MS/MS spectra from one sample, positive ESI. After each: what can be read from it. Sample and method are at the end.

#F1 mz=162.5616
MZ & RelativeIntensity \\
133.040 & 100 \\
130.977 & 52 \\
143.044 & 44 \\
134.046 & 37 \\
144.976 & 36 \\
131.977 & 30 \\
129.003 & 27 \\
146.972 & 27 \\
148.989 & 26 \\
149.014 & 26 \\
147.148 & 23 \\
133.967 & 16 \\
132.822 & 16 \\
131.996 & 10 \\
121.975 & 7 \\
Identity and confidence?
Unassigned. Eluted at 59 s.

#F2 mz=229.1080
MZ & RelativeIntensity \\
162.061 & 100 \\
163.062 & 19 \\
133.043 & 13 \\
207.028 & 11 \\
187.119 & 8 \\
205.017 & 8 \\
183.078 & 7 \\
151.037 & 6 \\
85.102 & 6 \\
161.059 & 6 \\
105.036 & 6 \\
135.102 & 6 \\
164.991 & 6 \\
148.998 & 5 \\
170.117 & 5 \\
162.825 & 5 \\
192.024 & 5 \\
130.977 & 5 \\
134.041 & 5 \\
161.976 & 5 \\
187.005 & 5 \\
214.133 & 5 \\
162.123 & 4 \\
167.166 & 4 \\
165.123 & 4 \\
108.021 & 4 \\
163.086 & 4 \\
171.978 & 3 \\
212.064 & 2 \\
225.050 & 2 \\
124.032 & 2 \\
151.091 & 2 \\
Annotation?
Low-mass fragments fit 135.102 C6H15O3+, 85.102 C6H13+. Eluted at 60 s.

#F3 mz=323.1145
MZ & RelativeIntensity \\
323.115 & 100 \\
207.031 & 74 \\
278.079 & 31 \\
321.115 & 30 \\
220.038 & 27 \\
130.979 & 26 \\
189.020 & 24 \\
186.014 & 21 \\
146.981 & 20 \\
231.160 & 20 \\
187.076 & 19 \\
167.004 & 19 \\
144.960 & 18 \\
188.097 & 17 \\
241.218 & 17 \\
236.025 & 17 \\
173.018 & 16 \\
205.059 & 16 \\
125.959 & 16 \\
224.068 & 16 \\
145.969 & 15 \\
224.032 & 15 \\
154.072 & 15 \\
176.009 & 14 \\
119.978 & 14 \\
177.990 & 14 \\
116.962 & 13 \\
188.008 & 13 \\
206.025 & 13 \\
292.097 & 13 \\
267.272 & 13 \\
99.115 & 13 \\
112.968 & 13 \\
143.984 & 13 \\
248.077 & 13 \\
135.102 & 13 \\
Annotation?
Low-mass fragments fit 135.102 C6H15O3+, 99.115 C7H15+. Eluted at 64 s.

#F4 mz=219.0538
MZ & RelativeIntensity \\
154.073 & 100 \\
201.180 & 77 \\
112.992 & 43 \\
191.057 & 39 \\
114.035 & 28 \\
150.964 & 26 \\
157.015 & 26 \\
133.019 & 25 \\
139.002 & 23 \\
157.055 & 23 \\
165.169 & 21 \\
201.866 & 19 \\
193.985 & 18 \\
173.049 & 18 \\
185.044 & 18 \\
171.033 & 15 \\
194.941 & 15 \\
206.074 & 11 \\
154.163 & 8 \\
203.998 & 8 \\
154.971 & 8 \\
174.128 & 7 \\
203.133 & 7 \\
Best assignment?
Mass differences fit CH2O2 to 173.049. Eluted at 98 s.

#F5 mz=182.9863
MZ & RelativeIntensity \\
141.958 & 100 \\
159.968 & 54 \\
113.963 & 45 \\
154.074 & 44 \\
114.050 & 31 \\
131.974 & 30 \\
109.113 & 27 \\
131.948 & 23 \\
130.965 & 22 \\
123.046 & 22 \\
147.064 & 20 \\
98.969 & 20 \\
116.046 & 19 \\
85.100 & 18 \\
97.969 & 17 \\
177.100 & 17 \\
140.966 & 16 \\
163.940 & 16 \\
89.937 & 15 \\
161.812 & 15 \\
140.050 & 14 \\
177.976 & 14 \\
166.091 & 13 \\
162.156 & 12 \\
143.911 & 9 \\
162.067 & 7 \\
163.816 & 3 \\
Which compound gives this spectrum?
Likely inorganic or metal-containing ion. A better scan would help confirm this. Eluted at 99 s.

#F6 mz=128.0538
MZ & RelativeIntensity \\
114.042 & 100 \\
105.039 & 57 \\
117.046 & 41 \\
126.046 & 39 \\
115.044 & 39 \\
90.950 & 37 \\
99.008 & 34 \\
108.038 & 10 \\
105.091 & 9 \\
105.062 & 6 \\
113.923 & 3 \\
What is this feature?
Not annotated. Eluted at 102 s.

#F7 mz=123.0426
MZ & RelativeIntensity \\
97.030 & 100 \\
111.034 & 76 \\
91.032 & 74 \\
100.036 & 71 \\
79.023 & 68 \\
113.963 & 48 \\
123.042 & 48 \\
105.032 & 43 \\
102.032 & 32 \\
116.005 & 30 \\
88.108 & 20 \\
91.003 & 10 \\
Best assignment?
Ion formula probably C5H8NaO2+. Another ion of the same compound would help confirm this. Much of the strong signal is not assigned to this ion. Eluted at 103 s.

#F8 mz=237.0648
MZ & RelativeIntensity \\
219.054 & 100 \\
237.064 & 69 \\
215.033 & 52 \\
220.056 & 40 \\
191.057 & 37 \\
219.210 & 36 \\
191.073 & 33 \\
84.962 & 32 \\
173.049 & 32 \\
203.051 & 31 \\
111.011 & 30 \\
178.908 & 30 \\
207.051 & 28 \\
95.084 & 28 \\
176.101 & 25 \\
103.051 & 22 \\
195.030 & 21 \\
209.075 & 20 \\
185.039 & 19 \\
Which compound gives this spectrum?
Mass differences fit H2O to 219.054, CH2O2 + H2O to 173.049. Eluted at 108 s.

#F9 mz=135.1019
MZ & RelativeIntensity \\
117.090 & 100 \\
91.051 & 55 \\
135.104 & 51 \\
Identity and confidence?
Likely formula C6H14O3 ([M+H]+, ion C6H15O3+). A better scan would help confirm this. Eluted at 154 s.
Fragment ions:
117.090 = C6H13O2+
Ranked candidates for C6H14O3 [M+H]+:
3-(3-hydroxypropoxy)propan-1-ol, OCCCOCCCO 7%
poly(propylene glycol) macromolecule, CC(O)COC(C)CO 4%
2-(1-hydroxypropan-2-yloxy)propan-1-ol, CC(CO)OC(C)CO 4%
none of these 85%

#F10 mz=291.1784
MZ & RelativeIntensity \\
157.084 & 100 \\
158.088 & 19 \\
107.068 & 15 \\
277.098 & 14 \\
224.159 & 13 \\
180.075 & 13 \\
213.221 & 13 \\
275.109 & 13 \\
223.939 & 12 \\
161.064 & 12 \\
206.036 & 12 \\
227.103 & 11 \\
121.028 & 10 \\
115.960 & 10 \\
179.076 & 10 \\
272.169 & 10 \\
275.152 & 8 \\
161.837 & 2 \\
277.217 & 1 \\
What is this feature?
Composition C12H28NaO6+; not identified further. Another ion of the same compound would help confirm this. Eluted at 155 s.

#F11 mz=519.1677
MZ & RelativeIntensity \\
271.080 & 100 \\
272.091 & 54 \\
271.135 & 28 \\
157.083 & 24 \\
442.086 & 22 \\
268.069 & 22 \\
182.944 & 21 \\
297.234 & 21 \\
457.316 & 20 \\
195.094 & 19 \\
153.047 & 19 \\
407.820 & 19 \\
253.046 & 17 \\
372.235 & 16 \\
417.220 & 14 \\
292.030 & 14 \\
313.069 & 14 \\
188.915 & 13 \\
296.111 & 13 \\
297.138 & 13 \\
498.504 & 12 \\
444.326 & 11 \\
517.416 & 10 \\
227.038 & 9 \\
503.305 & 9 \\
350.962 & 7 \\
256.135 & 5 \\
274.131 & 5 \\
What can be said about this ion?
Ion formula probably C20H32NaO14+. Another ion of the same compound would help confirm this. Eluted at 173 s.

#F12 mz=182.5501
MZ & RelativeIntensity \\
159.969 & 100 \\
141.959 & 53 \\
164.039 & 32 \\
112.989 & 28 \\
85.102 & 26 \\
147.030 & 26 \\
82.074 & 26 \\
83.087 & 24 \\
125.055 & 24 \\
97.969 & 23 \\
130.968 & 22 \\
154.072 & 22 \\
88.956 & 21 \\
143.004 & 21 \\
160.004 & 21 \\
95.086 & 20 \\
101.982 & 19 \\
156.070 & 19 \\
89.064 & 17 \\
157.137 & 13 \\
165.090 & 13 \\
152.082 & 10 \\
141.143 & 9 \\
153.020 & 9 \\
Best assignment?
No confident match or formula. Eluted at 173 s.

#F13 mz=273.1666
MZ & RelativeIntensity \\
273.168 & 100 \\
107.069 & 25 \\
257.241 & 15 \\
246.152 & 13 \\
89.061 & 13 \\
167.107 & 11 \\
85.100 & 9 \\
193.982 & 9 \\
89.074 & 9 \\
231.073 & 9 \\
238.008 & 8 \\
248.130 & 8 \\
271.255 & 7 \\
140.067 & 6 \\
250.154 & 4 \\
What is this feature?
Low-mass fragments fit 107.069 C4H11O3+, 89.061 C4H9O2+, 85.100 C6H13+. Often a marker: 89.061 (polyethylene glycol unit); isomers are possible. Eluted at 178 s.

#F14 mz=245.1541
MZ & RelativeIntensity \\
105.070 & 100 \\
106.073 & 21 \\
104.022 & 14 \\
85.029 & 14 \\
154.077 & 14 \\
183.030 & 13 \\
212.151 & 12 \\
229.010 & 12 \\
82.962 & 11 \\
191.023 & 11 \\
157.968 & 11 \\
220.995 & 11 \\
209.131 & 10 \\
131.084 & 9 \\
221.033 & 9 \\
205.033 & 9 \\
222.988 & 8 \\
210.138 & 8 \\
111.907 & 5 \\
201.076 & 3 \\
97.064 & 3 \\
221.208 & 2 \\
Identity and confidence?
Tentative formulas, best first: C16H21O2+ (score 0.29, explains 29%). Low-mass fragments fit 105.070 C8H9+, 85.029 C4H5O2+. Eluted at 179 s.

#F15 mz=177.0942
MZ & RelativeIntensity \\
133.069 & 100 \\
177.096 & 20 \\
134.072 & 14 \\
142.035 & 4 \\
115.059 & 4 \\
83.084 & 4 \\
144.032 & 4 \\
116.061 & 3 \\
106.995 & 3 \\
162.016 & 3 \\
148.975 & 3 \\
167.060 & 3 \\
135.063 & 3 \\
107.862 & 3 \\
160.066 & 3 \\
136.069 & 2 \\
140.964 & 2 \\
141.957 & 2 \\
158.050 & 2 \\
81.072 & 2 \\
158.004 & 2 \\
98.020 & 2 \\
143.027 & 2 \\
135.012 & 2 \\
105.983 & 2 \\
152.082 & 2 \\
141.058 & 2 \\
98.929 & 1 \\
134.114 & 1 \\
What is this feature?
Ion formula probably C8H17O2S+. Eluted at 182 s.
Fragment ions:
133.069 = C6H13OS+
177.096 = C8H17O2S+ (precursor)
Ranked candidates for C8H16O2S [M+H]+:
2-(1,3-dioxolan-2-yl)pentane-3-thiol, CCC(S)C(C)C1OCCO1 8%
5-(1,3-dioxolan-2-yl)pentane-1-thiol, SCCCCCC1OCCO1 7%
C=COCCSCCCCO (in silico) 4%
none of these 81%

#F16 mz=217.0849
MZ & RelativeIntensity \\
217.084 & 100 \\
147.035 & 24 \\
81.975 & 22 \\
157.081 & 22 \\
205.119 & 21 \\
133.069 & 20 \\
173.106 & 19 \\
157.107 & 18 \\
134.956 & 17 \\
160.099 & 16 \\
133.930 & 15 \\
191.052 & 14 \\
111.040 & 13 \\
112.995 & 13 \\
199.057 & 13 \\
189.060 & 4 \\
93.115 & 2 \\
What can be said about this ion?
Ion formula probably C11H14NaO3+. Another ion of the same compound would help confirm this. Much of the strong signal is not assigned to this ion. Eluted at 188 s.

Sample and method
Study organism: Homo sapiens
Acquired on: maXis
Study design: Personal beauty products brought in by volunteers were analysed by LC-MS/MS to catalogue ingredients that later appear on skin. The products were sampled before the study (T0) and when volunteers returned to their normal routine (weeks 7-9). Each run is one product from one volunteer.
Material: personal beauty product
Method: UPLC-Q-TOF maXis positive mode
Title: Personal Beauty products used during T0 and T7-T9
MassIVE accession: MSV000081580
